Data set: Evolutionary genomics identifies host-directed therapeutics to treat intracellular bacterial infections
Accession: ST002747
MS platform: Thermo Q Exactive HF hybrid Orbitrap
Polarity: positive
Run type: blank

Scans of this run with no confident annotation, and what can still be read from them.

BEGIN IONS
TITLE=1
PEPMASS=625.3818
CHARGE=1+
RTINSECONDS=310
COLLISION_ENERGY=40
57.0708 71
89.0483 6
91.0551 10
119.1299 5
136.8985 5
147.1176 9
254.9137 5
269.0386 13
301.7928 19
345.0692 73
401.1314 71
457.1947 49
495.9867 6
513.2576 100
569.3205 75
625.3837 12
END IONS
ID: By mass alone: 147.1176 C11H15+, 91.0551 C7H7+.

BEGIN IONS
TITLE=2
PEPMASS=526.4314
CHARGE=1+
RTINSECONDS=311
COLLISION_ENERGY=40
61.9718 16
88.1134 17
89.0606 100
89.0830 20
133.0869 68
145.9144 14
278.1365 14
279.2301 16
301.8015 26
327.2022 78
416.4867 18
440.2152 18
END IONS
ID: Likely formula C27H56O8 ([M+NH4]+, ion C27H60NO8+).

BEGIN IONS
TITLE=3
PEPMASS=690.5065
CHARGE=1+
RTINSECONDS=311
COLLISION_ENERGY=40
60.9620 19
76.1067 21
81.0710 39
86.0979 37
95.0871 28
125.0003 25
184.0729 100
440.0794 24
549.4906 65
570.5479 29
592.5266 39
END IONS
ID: Composition C37H73NO8P+; not identified further. Class: Glycerophospholipids.
Annotated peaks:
  m/z 81.0710 C6H9+
  m/z 86.0979 C5H12N+
  m/z 95.0871 C7H11+
  m/z 125.0003 C2H6O4P+
  m/z 549.4906 C35H65O4+
  m/z 570.5479 C35H72NO4+

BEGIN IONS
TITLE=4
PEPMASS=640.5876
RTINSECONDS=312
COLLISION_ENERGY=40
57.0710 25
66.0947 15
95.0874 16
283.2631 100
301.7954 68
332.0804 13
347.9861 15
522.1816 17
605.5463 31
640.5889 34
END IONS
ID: Composition C39H78NO5+; not identified further. This scan alone may not settle the call.

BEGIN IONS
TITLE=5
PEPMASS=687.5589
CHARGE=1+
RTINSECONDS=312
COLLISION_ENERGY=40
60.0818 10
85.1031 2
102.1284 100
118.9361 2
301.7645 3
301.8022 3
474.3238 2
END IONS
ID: Tentative formulas, best first: C42H76N2O3P+, score 0.08. By mass alone: 102.1284 C6H16N+.

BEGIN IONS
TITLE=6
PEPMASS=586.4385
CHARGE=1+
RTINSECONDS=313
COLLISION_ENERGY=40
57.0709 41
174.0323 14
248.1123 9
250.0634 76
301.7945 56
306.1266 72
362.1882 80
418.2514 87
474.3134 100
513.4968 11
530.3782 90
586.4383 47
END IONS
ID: Likely formula C36H60NO3P ([M+H]+, ion C36H61NO3P+).

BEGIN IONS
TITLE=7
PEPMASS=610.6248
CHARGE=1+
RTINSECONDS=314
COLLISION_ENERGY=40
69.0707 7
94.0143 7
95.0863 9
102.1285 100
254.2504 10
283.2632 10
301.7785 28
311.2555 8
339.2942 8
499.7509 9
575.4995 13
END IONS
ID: Tentative formulas, best first: C38H80N3O2+, score 0.46. By mass alone: 102.1285 C6H16N+, 95.0863 C7H11+, 69.0707 C5H9+.

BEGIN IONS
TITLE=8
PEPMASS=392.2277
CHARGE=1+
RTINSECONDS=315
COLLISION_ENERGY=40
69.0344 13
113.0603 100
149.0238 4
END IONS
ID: [M+NH4]+ of C18H30O8; best candidate, uncertain: C=C(C)C(=O)OCCOCCOCCOCCOCCOC(=O)C(=C)C.
Ranked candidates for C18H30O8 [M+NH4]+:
  C=C(C)C(=O)OCCOCCOCCOCCOCCOC(=O)C(=C)C: 0.68
  not listed: 0.32
Annotated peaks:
  m/z 69.0344 C4H5O+
  m/z 113.0603 C6H9O2+
  m/z 149.0238 C8H5O3+

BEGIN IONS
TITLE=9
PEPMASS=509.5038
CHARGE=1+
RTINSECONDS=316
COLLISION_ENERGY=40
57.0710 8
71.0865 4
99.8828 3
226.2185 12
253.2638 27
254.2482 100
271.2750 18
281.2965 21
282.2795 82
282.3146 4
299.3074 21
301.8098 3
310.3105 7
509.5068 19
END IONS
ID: Likely formula C32H64N2O2 ([M+H]+, ion C32H65N2O2+).

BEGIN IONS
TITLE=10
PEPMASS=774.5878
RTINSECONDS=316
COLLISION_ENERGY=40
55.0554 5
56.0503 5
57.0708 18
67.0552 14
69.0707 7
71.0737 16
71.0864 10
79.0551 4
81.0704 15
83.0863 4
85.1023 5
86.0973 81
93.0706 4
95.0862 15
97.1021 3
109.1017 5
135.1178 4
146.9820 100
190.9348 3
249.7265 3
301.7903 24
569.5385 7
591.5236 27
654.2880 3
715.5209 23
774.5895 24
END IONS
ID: By mass alone: 95.0862 C7H11+, 86.0973 C5H12N+, 81.0704 C6H9+, 71.0864 C5H11+, 69.0707 C5H9+. Possible markers: 86.0973 (leucine or isoleucine immonium).

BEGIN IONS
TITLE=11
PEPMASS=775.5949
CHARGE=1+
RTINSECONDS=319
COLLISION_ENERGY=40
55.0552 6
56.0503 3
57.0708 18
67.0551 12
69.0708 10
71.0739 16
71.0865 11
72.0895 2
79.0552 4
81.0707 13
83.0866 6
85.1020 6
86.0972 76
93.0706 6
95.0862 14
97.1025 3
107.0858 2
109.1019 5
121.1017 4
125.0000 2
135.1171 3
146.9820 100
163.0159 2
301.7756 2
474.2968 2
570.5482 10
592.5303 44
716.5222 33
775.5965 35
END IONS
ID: Best ion formula, uncertain: C42H84N2O8P+. This ion alone may not settle the call.

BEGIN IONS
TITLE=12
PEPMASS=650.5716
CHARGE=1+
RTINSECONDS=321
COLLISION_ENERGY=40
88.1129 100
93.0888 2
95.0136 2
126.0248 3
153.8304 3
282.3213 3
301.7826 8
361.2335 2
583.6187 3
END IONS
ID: Tentative formulas, best first: C40H76NO5+, score 0.86. By mass alone: 88.1129 C5H14N+.

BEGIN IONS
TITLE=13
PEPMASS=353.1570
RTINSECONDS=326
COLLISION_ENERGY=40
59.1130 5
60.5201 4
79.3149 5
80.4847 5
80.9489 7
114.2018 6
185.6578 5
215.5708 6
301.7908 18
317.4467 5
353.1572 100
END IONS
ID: Composition C16H26NaO7+; not identified further. This ion alone may not settle the call.

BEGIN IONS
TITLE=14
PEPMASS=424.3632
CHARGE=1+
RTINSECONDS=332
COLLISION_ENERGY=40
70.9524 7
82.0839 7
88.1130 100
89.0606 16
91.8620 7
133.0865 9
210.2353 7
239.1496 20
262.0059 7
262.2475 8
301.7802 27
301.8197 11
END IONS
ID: Best ion formula, uncertain: C22H50NO6+. Class: Organooxygen compounds.
Annotated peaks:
  m/z 239.1496 C10H23O6+

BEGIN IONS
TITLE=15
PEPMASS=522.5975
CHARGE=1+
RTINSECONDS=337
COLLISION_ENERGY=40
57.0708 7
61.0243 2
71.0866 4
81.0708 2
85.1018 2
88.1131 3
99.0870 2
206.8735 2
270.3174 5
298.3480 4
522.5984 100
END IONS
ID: Best ion formula, uncertain: C36H76N+.
Annotated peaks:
  m/z 57.0708 C4H9+
  m/z 71.0866 C5H11+
  m/z 85.1018 C6H13+
  m/z 88.1131 C5H14N+
  m/z 270.3174 C18H40N+
  m/z 298.3480 C20H44N+
  m/z 522.5984 precursor

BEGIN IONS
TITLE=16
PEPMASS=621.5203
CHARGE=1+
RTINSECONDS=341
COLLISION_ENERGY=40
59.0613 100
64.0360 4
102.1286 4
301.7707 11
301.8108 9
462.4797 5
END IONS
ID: Best ion formula, uncertain: C37H69N2O5+. This ion alone may not settle the call.
Annotated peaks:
  m/z 59.0613 C2H7N2+
  m/z 102.1286 C6H16N+
